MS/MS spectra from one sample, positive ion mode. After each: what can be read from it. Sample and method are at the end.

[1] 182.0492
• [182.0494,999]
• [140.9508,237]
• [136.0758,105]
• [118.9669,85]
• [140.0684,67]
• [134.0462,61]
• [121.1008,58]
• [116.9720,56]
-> Tentative composition C6H8N5S+. This scan alone may not settle the call. Retention time: 253 s.

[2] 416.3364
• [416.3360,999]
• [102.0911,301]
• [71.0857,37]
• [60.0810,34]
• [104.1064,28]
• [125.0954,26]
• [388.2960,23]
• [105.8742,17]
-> Tentative composition C23H46NO5+. This scan alone may not settle the call. (p = 0.83). Retention time: 241 s.
Peak assignments: m/z 60.0810 C3H10N+ | m/z 71.0857 C5H11+ | m/z 102.0911 C5H12NO+ | m/z 104.1064 C5H14NO+ | m/z 125.0954 C8H13O+ | m/z 416.3360 C23H46NO5+ precursor

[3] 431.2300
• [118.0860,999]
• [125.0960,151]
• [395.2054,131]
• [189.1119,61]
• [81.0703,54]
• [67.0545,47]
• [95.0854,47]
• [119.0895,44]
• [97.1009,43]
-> Fragments with one fitting formula: 125.0960 C8H13O+, 118.0860 C5H12NO2+, 81.0703 C6H9+. Retention time: 244 s.

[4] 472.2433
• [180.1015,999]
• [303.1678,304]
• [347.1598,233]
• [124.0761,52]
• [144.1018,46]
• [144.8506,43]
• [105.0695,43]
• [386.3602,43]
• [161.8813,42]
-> Tentative composition C25H34N3O6+. Another ion of the same compound would help confirm this. (p = 0.80). Retention time: 226 s.
Peak assignments: m/z 105.0695 C8H9+ | m/z 124.0761 C7H10NO+ | m/z 144.1018 C7H14NO2+ | m/z 180.1015 C10H14NO2+ | m/z 347.1598 C18H23N2O5+

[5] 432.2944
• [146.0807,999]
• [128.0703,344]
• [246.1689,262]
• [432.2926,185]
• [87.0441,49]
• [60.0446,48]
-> Tentative composition C22H42NO7+. This scan alone may not settle the call. (p = 0.74). Retention time: 236 s.
Peak assignments: m/z 60.0446 C2H6NO+ | m/z 87.0441 C4H7O2+ | m/z 128.0703 C6H10NO2+ | m/z 146.0807 C6H12NO3+ | m/z 246.1689 C12H24NO4+ | m/z 432.2926 C22H42NO7+ precursor

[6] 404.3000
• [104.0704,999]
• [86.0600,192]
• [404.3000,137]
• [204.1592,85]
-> Tentative composition C21H42NO6+. Another ion of the same compound would help confirm this. (p = 0.56). Retention time: 253 s.
Peak assignments: m/z 86.0600 C4H8NO+ | m/z 104.0704 C4H10NO2+ | m/z 204.1592 C10H22NO3+ | m/z 404.3000 C21H42NO6+ precursor

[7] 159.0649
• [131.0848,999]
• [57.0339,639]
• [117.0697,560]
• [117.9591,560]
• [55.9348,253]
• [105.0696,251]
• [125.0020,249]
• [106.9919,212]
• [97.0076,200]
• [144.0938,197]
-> Tentative composition C7H11O4+. This scan alone may not settle the call. Retention time: 222 s.

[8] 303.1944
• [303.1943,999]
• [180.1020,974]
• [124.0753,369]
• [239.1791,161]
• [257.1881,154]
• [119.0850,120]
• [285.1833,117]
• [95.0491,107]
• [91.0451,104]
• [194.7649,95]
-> Ion formula C19H27O3+; adduct and structure open. This scan alone may not settle the call. Retention time: 235 s.

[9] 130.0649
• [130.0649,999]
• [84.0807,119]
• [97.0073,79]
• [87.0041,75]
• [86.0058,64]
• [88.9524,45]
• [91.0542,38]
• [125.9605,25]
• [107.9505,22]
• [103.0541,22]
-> Tentative composition C9H8N+. The call may need more than this one scan. Retention time: 254 s.

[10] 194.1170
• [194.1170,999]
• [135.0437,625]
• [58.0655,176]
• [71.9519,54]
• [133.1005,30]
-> Tentatively (4-carboxyphenyl)methyl-trimethylazanium, C[N+](C)(C)Cc1ccc(C(=O)O)cc1 or a related isomer (C11H16NO2, [M]+). (p = 0.52). Retention time: 232 s.
Peak assignments: m/z 58.0655 C3H8N+ | m/z 133.1005 C10H13+ (loss of CH3NO2) | m/z 135.0437 C8H7O2+ (loss of C3H9N) | m/z 194.1170 C11H16NO2+ precursor
Possible structures for C11H16NO2 [M]+ (probability): (4-carboxyphenyl)methyl-trimethylazanium, C[N+](C)(C)Cc1ccc(C(=O)O)cc1, p=0.49 | (3-carboxyphenyl)methyl-trimethylazanium, C[N+](C)(C)Cc1cccc(C(=O)O)c1, p=0.06 | none of these, p=0.45

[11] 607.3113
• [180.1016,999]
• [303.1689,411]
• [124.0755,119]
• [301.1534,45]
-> Tentative composition C33H43N4O7+. Likely class: Tetrapyrroles and derivatives. (p = 0.72). Retention time: 245 s.
Peak assignments: m/z 124.0755 C7H10NO+ | m/z 180.1016 C10H14NO2+ | m/z 301.1534 C17H21N2O3+ | m/z 303.1689 C17H23N2O3+

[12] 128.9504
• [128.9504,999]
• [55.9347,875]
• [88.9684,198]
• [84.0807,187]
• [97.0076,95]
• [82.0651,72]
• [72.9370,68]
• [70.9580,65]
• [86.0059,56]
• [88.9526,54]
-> Reads as inorganic or metal-containing ion. (p = 0.80). Retention time: 223 s.

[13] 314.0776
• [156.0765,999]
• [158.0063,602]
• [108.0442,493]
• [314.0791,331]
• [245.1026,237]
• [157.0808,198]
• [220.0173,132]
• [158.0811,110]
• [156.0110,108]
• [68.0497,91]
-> Fragments with one fitting formula: 158.0811 C7H12NO3+, 156.0765 C6H10N3O2+, 108.0442 C6H6NO+, 68.0497 C4H6N+. Retention time: 219 s.

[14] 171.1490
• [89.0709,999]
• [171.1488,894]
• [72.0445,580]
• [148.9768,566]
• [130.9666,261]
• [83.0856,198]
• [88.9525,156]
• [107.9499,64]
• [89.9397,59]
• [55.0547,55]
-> [M+H]+ of C9H18N2O; best candidate, uncertain: 3-Cyclohexyl-1,1-dimethylurea, CN(C)C(=O)NC1CCCCC1. (p = 0.58). Retention time: 250 s.
Peak assignments: m/z 55.0547 C4H7+ | m/z 72.0445 C3H6NO+ (loss of C6H13N) | m/z 83.0856 C6H11+ (loss of C3H8N2O) | m/z 89.0709 C3H9N2O+ (loss of C6H10) | m/z 171.1488 C9H19N2O+ precursor
Possible structures for C9H18N2O [M+H]+ (probability): 3-Cyclohexyl-1,1-dimethylurea, CN(C)C(=O)NC1CCCCC1, p=0.58 | none of these, p=0.42

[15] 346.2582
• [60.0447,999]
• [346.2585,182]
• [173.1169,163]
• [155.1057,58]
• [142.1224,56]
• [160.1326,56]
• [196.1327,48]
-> Tentative composition C18H36NO5+. This scan alone may not settle the call. (p = 0.74). Retention time: 226 s.
Peak assignments: m/z 60.0447 C2H6NO+ | m/z 142.1224 C8H16NO+ | m/z 155.1057 C9H15O2+ | m/z 160.1326 C8H18NO2+ | m/z 173.1169 C9H17O3+ | m/z 346.2585 C18H36NO5+ precursor

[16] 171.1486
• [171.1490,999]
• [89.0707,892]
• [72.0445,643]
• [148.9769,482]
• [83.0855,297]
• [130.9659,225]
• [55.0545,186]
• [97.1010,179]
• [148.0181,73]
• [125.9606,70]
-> Ion C9H19N2O+, likely [M+H]+ of C9H18N2O; structure open. (p = 0.88). Retention time: 220 s.
Peak assignments: m/z 55.0545 C4H7+ | m/z 72.0445 C3H6NO+ (loss of C6H13N) | m/z 83.0855 C6H11+ (loss of C3H8N2O) | m/z 89.0707 C3H9N2O+ (loss of C6H10) | m/z 97.1010 C7H13+ (loss of C2H6N2O) | m/z 171.1490 C9H19N2O+ precursor
Possible structures for C9H18N2O [M+H]+ (probability): 3-Cyclohexyl-1,1-dimethylurea, CN(C)C(=O)NC1CCCCC1, p=0.34 | none of these, p=0.66

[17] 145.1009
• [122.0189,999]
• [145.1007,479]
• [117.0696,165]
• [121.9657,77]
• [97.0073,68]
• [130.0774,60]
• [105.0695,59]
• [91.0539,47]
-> Ion formula C11H13+; adduct and structure open. Some main peaks are unassigned, so the spectrum may be mixed. Retention time: 212 s.

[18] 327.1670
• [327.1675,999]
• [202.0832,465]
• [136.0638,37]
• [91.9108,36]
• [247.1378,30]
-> Ion C17H24N2NaO3+, likely [M+Na]+ of C17H24N2O3; structure open. (p = 0.83). Retention time: 236 s.
Peak assignments: m/z 202.0832 C10H13NNaO2+ | m/z 327.1675 C17H24N2NaO3+ precursor
Possible structures for C17H24N2O3 [M+Na]+ (probability): Tilisolol, Cn1cc(OCC(O)CNC(C)(C)C)c2ccccc2c1=O, p=0.10 | none of these, p=0.90

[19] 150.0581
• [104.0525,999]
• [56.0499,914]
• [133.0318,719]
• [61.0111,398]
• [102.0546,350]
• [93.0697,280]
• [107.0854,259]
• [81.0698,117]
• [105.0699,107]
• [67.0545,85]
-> [M+H]+ of C5H11NO2S; best candidate, uncertain: Methionine, CSCCC(N)C(=O)O. Likely class: Carboxylic acids and derivatives. (p = 0.69). Retention time: 214 s.
Peak assignments: m/z 56.0499 C3H6N+ (loss of C2H6O2S) | m/z 61.0111 C2H5S+ (loss of C3H7NO2) | m/z 67.0545 C5H7+ (loss of H5NO2S) | m/z 102.0546 C4H8NO2+ (loss of CH4S) | m/z 104.0525 C4H10NS+ (loss of CH2O2) | m/z 133.0318 C5H9O2S+ (loss of NH3)
Possible structures for C5H11NO2S [M+H]+ (probability): Methionine, CSCCC(N)C(=O)O, p=0.69 | none of these, p=0.31

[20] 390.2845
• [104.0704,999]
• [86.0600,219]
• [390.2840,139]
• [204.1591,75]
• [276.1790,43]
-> Tentative composition C20H40NO6+. Another ion of the same compound would help confirm this. (p = 0.62). Retention time: 219 s.
Peak assignments: m/z 204.1591 C10H22NO3+ | m/z 276.1790 C13H26NO5+ | m/z 390.2840 C20H40NO6+ precursor

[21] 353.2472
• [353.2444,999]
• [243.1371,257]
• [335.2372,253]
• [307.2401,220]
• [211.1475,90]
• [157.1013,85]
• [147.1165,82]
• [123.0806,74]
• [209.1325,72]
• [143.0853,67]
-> Precursor loses H2O to 335.2372. Fragments with one fitting formula: 157.1013 C12H13+, 147.1165 C11H15+, 143.0853 C11H11+, 123.0806 C8H11O+. Retention time: 245 s.

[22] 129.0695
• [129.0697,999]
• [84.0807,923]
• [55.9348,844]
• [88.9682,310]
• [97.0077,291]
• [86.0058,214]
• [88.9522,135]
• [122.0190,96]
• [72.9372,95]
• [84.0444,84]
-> Not annotated. Retention time: 244 s.

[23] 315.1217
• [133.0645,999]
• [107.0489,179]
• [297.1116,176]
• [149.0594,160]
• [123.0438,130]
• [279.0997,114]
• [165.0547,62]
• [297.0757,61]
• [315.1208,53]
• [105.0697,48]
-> Tentatively 6-Hydroxyenterolactone, O=C1OCC(Cc2cccc(O)c2)C1Cc1cc(O)ccc1O or a related isomer (C18H18O5, [M+H]+). (p = 0.52). Retention time: 216 s.
Peak assignments: m/z 105.0697 C8H9+ | m/z 107.0489 C7H7O+ | m/z 123.0438 C7H7O2+ | m/z 133.0645 C9H9O+ | m/z 149.0594 C9H9O2+ | m/z 165.0547 C9H9O3+ | m/z 297.1116 C18H17O4+ (loss of H2O) | m/z 315.1208 C18H19O5+ precursor
Possible structures for C18H18O5 [M+H]+ (probability): 5-Hydroxyenterolactone, O=C1OCC(Cc2cccc(O)c2)C1Cc1cc(O)cc(O)c1, p=0.26 | 4'-Hydroxyenterolactone, O=C1OCC(Cc2ccc(O)c(O)c2)C1Cc1cccc(O)c1, p=0.10 | 4-Hydroxyenterolactone, O=C1OCC(Cc2cccc(O)c2)C1Cc1ccc(O)c(O)c1, p=0.08 | 6'-Hydroxyenterolactone, O=C1OCC(Cc2cc(O)ccc2O)C1Cc1cccc(O)c1, p=0.04 | 6-Hydroxyenterolactone, O=C1OCC(Cc2cccc(O)c2)C1Cc1cc(O)ccc1O, p=0.04 | none of these, p=0.48

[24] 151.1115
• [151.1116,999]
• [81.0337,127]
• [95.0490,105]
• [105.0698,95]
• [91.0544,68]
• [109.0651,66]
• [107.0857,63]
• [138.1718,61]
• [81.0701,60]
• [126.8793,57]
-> Probably FA 10:2, C10H16O2, as [M+H-H2O]+. (p = 0.70). Retention time: 231 s.
Peak assignments: m/z 81.0337 C5H5O+ (loss of C5H10) | m/z 81.0701 C6H9+ (loss of C4H6O) | m/z 91.0544 C7H7+ (loss of C3H8O) | m/z 95.0490 C6H7O+ (loss of C4H8) | m/z 105.0698 C8H9+ (loss of C2H6O) | m/z 107.0857 C8H11+ (loss of C2H4O) | m/z 109.0651 C7H9O+ (loss of C3H6) | m/z 151.1116 C10H15O+ precursor

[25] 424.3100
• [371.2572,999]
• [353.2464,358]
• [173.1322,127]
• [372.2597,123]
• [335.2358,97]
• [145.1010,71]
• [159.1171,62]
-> Fragments with one fitting formula: 173.1322 C13H17+, 159.1171 C12H15+, 145.1010 C11H13+. Retention time: 253 s.

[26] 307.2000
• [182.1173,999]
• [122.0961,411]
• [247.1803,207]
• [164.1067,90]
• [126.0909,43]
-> Tentative composition C17H27N2O3+. (p = 0.51). Retention time: 246 s.
Peak assignments: m/z 122.0961 C8H12N+ | m/z 126.0909 C7H12NO+ | m/z 164.1067 C10H14NO+ | m/z 182.1173 C10H16NO2+ | m/z 247.1803 C15H23N2O+ (loss of C2H4O2)

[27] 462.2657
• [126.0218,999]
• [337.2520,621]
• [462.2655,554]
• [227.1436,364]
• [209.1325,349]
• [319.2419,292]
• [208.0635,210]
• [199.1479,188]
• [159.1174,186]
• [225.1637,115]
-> Tentative composition C26H40NO4S+. (p = 0.64). Retention time: 247 s.
Peak assignments: m/z 126.0218 C2H8NO3S+ | m/z 159.1174 C12H15+ | m/z 199.1479 C15H19+ | m/z 208.0635 C7H14NO4S+ | m/z 209.1325 C16H17+ | m/z 225.1637 C17H21+ | m/z 227.1436 C16H19O+ | m/z 319.2419 C24H31+ | m/z 337.2520 C24H33O+ | m/z 462.2655 C26H40NO4S+ precursor

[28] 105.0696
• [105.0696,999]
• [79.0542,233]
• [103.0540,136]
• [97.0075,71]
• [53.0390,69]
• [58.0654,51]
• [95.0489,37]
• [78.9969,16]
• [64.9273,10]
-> Ion formula C8H9+; adduct and structure open. This scan alone may not settle the call. (p = 0.97). Retention time: 243 s.
Peak assignments: m/z 53.0390 C4H5+ (loss of C4H4) | m/z 79.0542 C6H7+ (loss of C2H2) | m/z 105.0696 C8H9+ precursor
Possible structures for C8H10O [M+H-H2O]+ (probability): 1-Phenylethanol, CC(O)c1ccccc1, p=0.30 | 2-Phenylethanol, OCCc1ccccc1, p=0.08 | none of these, p=0.62

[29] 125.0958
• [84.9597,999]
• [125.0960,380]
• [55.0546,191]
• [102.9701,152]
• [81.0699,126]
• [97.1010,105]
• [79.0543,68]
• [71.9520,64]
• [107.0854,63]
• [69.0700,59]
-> Tentative composition C8H13O+. May be an in-source fragment. Some main peaks are unassigned, so the spectrum may be mixed. Retention time: 247 s.

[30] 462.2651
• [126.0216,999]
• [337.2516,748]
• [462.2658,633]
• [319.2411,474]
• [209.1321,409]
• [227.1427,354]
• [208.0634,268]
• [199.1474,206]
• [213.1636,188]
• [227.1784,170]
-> Tentative composition C26H40NO4S+. (p = 0.64). Retention time: 217 s.
Peak assignments: m/z 126.0216 C2H8NO3S+ | m/z 199.1474 C15H19+ | m/z 208.0634 C7H14NO4S+ | m/z 209.1321 C16H17+ | m/z 213.1636 C16H21+ | m/z 227.1427 C16H19O+ | m/z 227.1784 C17H23+ | m/z 319.2411 C24H31+ | m/z 337.2516 C24H33O+ | m/z 462.2658 C26H40NO4S+ precursor

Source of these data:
Organism: Mus musculus
Mass spectrometer: Q Exactive
Preparation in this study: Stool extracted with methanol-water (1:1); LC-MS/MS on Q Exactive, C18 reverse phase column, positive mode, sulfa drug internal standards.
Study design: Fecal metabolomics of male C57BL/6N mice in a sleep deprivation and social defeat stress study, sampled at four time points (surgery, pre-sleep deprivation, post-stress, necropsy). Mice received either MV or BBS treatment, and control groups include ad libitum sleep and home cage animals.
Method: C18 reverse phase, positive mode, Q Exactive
Sleep: sleep deprivation
Material: stool
Latitude and longitude as deposited: 42.06 N, 87.67 W
Time: pre sleep deprivation
Treatment: BBS (control)
Strain: C57BL/6N
Extract: methanol-water (1:1)
Title: ONR Primary - Stool
Keywords: sleep, GNPS, ONR, Stool, Metabolomics
Accession: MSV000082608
